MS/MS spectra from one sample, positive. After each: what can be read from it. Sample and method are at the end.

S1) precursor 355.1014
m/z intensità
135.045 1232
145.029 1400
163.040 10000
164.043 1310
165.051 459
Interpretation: Likely Chlorogenic Acid, O=C(C=Cc1ccc(O)c(O)c1)OC1CC(O)(C(=O)O)CC(O)C1O (C16H18O9, [M+H]+). RT 100 s.
Fragment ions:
135.045: C8H7O2+
145.029: C9H5O2+
163.040: C9H7O3+ caffeoyl acylium
Possible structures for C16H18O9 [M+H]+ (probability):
Chlorogenic Acid, O=C(C=Cc1ccc(O)c(O)c1)OC1CC(O)(C(=O)O)CC(O)C1O 87%
Cryptochlorogenic acid, O=C(C=Cc1ccc(O)c(O)c1)OC1C(O)CC(O)(C(=O)O)CC1O 4%
other 9%

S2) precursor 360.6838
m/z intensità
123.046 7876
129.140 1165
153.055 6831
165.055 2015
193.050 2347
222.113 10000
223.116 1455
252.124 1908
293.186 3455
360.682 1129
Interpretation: By mass alone: 129.140 C7H17N2+, 123.046 C7H7O2+. No formula scored well. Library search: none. RT 171 s.

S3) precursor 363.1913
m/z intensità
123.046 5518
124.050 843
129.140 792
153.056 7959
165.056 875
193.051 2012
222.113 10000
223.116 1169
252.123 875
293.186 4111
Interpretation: By mass alone: 129.140 C7H17N2+, 123.046 C7H7O2+. Ranked ion formulas (unconfirmed): C19H27N2O5+ (89% of fragment height). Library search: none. RT 171 s.

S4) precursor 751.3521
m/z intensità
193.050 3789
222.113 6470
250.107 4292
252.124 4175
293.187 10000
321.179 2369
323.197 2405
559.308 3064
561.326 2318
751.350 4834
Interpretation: No formula scored well. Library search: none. RT 171 s.

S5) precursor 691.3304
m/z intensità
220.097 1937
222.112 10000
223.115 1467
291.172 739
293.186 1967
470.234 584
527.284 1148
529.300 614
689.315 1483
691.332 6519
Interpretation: C37H47N4O9+; most likely C37H46N4O9 as [M+H]+. No structure assigned. This scan alone may not settle the call. RT 174 s.
Fragment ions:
220.097: C12H14NO3+
291.172: C16H23N2O3+
293.186: C16H25N2O3+
691.332: C37H47N4O9+ precursor
Possible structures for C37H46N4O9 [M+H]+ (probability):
O=C(C=Cc1ccc(O)c(O)c1)NCCCN(CCCCNCCCNC(=O)CCc1ccc(O)c(O)c1)C(=O)C=Cc1ccc(O)c(O)c1 (in silico) 15%
other 85%

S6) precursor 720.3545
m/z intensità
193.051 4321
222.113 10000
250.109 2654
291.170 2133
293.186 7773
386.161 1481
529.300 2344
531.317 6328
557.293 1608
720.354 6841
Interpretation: No formula scored well. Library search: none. RT 176 s.

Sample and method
Sample origin: Solanum lycopersicum
Instrument: maXis
Material: petiole
Method: maXis QTOF, C18, positive mode
Title: 3D Nightshade MaXis
